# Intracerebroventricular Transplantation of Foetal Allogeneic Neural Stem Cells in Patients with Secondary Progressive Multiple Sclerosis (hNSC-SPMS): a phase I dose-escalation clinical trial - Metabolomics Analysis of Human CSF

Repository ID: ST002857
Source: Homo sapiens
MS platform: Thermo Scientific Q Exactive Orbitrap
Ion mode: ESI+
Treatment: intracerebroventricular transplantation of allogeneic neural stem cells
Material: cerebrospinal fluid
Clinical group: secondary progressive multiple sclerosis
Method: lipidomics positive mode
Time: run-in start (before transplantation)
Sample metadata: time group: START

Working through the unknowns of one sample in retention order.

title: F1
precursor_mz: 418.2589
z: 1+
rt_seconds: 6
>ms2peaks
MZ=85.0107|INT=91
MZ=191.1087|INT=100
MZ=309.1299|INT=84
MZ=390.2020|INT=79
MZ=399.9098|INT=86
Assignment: Tentative composition C24H36NO5+. A better scan would help confirm this. Much of the strong signal is not assigned to this ion.

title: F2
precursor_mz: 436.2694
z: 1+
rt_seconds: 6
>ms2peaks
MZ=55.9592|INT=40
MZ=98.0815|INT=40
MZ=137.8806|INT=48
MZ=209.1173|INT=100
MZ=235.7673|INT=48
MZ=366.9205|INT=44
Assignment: Tentative composition C24H38NO6+. Much of the strong signal is not assigned to this ion.

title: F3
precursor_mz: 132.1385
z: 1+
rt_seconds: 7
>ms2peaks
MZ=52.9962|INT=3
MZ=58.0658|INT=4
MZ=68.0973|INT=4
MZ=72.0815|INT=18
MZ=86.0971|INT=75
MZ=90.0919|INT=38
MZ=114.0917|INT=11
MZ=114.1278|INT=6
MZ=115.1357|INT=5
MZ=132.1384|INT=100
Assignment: Ion C7H18NO+, likely [M+H]+ of C7H17NO; structure open. Estimated probability 0.79.
Ranked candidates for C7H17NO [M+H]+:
  0.13 N-methyl-N-propylpropan-1-amine oxide, CCC[N+](C)([O-])CCC (in silico)
  0.87 none of these
Peaks:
  58.0658 = C3H8N+ (C4H10O lost)
  72.0815 = C4H10N+ (C3H8O lost)
  86.0971 = C5H12N+ (C2H6O lost)
  90.0919 = C4H12NO+ (C3H6 lost)
  114.1278 = C7H16N+ (H2O lost)
  132.1384 = C7H18NO+ (precursor)

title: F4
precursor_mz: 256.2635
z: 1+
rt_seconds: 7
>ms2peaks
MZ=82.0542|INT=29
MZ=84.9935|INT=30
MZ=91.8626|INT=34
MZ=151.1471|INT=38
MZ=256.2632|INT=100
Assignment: Tentative composition C16H34NO+. Much of the strong signal is not assigned to this ion.

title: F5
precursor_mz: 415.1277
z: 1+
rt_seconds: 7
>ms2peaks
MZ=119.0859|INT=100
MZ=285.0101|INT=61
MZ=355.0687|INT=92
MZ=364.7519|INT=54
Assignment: Likely siloxane background ion. Estimated probability 0.95.

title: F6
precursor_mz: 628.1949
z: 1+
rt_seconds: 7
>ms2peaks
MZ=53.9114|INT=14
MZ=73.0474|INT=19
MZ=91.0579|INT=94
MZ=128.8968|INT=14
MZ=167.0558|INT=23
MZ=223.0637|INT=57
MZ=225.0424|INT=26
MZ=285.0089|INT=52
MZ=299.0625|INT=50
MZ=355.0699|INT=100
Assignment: Likely siloxane background ion. Estimated probability 0.95.

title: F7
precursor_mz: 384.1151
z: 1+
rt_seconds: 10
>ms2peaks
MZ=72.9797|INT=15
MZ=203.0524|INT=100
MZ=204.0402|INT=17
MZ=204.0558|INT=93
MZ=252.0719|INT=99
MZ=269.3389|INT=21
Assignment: Tentatively S-N6-succinyladenosine, O=C(O)CC(Nc1ncnc2c1ncn2C1OC(CO)C(O)C1O)C(=O)O (C14H17N5O8, [M+H]+). A better scan would help confirm this. Estimated probability 0.57.
Ranked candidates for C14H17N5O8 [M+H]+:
  0.57 S-N6-succinyladenosine, O=C(O)CC(Nc1ncnc2c1ncn2C1OC(CO)C(O)C1O)C(=O)O
  0.43 none of these
Peaks:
  203.0524 = C3H11N2O8+ (C11H7N3 lost)
  204.0402 = C9H6N3O3+ (C5H12N2O5 lost)

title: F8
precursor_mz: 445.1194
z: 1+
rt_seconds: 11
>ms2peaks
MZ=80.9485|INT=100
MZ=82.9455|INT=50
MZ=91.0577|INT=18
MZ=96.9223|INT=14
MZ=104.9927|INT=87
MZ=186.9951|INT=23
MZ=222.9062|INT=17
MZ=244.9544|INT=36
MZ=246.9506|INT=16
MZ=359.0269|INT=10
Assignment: Tentative composition C20H26KN2O5S+. A better scan would help confirm this. Much of the strong signal is not assigned to this ion. The spectrum may be mixed.

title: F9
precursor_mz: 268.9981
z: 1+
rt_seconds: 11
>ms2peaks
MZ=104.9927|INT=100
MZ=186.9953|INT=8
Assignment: Likely salt cluster ion: C6H9O6Na4+. Estimated probability 0.97.

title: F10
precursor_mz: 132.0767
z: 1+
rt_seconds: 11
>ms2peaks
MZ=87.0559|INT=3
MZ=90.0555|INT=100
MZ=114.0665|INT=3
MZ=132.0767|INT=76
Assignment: Likely Creatine, CN(CC(=O)O)C(=N)N (C4H9N3O2, [M+H]+). Likely class: Carboxylic acids and derivatives. Estimated probability 0.85.
Ranked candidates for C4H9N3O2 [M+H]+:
  0.85 Creatine, CN(CC(=O)O)C(=N)N
  0.15 none of these
Peaks:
  90.0555 = C3H8NO2+ (CH2N2 lost)
  132.0767 = C4H10N3O2+ (precursor)

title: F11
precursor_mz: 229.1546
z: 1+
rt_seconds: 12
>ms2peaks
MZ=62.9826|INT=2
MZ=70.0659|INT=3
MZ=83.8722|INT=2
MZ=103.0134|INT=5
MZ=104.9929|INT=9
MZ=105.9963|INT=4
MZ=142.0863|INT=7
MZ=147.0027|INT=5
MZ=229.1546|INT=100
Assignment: Composition C11H21N2O3+; not identified further. A better scan would help confirm this.

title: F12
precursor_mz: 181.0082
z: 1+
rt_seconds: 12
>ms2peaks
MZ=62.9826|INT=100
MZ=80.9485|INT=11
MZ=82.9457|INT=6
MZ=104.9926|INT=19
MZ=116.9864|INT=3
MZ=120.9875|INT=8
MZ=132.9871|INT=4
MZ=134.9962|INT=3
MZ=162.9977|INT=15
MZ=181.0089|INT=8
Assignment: Likely inorganic or metal-containing ion. Estimated probability 0.80.

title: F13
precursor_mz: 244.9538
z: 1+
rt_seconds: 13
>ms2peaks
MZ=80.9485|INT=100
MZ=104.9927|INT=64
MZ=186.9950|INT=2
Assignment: Likely inorganic or metal-containing ion. Estimated probability 0.80.

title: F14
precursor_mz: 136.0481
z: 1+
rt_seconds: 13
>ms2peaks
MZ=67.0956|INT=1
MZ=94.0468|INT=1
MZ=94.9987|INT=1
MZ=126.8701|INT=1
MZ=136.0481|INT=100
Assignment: Tentative composition C4H7N3NaO+. This ion alone may not settle the call.

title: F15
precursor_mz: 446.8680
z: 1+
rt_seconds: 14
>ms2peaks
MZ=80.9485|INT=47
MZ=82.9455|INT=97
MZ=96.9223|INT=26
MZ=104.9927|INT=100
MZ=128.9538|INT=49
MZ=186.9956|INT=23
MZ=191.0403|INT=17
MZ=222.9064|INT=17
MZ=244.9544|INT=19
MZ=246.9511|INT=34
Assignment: Likely inorganic or metal-containing ion. Estimated probability 0.80.

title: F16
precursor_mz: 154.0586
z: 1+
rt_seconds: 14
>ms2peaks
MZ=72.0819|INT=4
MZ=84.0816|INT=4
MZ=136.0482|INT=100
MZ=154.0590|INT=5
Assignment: Ion C4H9N3NaO2+, likely [M+Na]+ of C4H9N3O2; structure open. Likely class: Carboxylic acids and derivatives. Estimated probability 0.86.
Ranked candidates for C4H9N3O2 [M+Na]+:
  0.30 Creatine, CN(CC(=O)O)C(=N)N
  0.08 2-carbamimidamidopropanoic acid, CC(NC(=N)N)C(=O)O
  0.62 none of these
Peaks:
  136.0482 = C4H7N3NaO+ (H2O lost)
  154.0590 = C4H9N3NaO2+ (precursor)

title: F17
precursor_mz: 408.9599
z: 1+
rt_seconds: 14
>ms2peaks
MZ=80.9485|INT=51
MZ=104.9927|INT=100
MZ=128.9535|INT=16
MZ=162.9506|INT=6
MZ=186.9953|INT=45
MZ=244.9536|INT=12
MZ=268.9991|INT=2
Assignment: Likely salt cluster ion: C8H12O8ClNa6+. Estimated probability 0.95.

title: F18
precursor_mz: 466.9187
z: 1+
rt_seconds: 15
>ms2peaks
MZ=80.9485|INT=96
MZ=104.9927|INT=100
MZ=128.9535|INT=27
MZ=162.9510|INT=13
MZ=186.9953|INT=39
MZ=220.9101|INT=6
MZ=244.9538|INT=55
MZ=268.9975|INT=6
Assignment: Likely salt cluster ion: C8H12O8Cl2Na7+. Estimated probability 0.94.

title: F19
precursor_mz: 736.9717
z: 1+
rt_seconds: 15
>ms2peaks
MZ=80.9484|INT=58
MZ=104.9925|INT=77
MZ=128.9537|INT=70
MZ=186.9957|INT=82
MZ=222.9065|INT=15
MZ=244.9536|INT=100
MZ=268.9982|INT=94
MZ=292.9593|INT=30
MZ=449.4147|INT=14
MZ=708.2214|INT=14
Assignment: Likely salt cluster ion: C16H24O16ClNa10+. Estimated probability 0.80.

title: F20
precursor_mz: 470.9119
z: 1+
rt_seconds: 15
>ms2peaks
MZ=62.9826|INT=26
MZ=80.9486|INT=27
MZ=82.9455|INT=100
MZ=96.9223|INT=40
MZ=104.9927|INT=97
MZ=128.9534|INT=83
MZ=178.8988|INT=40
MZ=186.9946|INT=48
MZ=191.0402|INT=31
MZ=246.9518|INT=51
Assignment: Likely inorganic or metal-containing ion. Estimated probability 0.80. The spectrum may be mixed.

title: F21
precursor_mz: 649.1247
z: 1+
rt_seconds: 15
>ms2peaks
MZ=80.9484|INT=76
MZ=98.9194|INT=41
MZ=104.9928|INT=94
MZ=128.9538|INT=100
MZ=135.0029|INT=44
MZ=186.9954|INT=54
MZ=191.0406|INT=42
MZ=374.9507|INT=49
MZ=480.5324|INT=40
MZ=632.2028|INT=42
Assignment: Likely inorganic or metal-containing ion. A better scan would help confirm this. Estimated probability 0.78. The spectrum may be mixed.

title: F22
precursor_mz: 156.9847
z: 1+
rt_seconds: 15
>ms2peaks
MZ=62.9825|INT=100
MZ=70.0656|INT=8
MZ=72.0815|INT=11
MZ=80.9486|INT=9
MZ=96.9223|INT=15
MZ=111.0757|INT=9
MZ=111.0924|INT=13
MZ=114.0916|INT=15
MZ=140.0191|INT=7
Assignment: Not annotated. The spectrum may be mixed.

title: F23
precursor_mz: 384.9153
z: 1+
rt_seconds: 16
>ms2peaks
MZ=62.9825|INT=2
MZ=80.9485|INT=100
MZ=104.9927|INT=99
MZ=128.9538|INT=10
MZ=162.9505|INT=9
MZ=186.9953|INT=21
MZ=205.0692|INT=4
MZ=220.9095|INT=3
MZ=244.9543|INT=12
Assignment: Likely salt cluster ion: C6H9O6Cl2Na6+. Estimated probability 0.96.

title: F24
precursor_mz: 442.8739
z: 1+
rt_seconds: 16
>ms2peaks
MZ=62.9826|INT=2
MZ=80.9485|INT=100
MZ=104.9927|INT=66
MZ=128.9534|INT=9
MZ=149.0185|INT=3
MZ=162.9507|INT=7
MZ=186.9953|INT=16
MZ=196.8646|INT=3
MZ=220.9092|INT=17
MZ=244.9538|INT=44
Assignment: Likely inorganic or metal-containing ion. Estimated probability 0.80.

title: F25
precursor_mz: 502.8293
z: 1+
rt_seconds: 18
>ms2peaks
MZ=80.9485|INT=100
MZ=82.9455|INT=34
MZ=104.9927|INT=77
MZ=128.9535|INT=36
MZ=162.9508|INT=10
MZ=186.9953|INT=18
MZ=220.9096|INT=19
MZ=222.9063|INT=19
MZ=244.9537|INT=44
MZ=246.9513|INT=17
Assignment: Likely inorganic or metal-containing ion. Estimated probability 0.80.

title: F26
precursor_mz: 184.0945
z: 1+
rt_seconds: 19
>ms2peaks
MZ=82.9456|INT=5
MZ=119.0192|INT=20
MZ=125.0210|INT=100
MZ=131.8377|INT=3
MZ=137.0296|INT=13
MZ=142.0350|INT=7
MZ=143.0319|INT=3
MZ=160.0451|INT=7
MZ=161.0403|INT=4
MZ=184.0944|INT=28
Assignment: Likely Carnitine, C[N+](C)(C)CC(O)CC(=O)O (C7H15NO3, [M+Na]+). Estimated probability 0.82.
Ranked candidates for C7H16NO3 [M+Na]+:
  0.82 Carnitine, C[N+](C)(C)CC(O)CC(=O)O
  0.18 none of these
Peaks:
  125.0210 = C4H6NaO3+ (C3H9N lost)
  184.0944 = C7H15NNaO3+ (precursor)

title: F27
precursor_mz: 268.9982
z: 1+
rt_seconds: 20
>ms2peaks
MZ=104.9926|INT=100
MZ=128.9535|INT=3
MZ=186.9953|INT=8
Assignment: Likely salt cluster ion: C6H9O6Na4+. Estimated probability 0.97.

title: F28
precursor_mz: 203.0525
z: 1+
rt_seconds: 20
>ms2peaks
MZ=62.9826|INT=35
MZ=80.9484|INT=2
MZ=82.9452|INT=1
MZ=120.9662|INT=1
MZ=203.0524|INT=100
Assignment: Likely inorganic or metal-containing ion. Estimated probability 0.80.

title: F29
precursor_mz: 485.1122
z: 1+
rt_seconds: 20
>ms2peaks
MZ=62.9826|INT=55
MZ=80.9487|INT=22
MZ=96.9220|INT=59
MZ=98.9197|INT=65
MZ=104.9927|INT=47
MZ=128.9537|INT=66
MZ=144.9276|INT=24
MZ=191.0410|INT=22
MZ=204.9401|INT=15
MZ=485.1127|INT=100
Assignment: Tentative composition C23H21F3N2NaO3S+. This ion alone may not settle the call. Much of the strong signal is not assigned to this ion.

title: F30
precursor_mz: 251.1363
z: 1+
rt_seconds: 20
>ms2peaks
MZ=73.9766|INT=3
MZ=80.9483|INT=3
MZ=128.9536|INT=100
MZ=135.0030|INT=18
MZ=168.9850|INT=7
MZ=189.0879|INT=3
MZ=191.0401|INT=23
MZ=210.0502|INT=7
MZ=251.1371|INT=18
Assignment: Tentative composition C11H20N2NaO3+. This ion alone may not settle the call. Much of the strong signal is not assigned to this ion. The spectrum may be mixed.

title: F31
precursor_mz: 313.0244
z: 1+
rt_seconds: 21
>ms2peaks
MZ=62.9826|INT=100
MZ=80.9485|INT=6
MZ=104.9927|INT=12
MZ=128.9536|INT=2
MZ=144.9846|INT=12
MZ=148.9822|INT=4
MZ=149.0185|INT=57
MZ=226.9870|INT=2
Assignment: Likely inorganic or metal-containing ion. Estimated probability 0.80.

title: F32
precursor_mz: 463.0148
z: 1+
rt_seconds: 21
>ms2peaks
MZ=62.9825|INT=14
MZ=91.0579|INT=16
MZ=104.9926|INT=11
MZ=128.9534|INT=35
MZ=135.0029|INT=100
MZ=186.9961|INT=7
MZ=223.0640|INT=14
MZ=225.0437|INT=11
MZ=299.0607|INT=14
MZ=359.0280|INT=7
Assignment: Formula candidates: C11H17N2O14P2+ 0.16. The spectrum may be mixed.

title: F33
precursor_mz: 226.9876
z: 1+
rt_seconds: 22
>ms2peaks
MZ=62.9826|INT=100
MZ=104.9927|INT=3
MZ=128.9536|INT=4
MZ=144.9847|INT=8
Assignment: Likely salt cluster ion: C4H7O5Na4+. Estimated probability 0.97.

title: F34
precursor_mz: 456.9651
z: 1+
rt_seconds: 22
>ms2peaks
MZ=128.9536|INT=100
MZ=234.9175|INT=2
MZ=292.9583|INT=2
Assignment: Likely inorganic or metal-containing ion. Estimated probability 0.80.
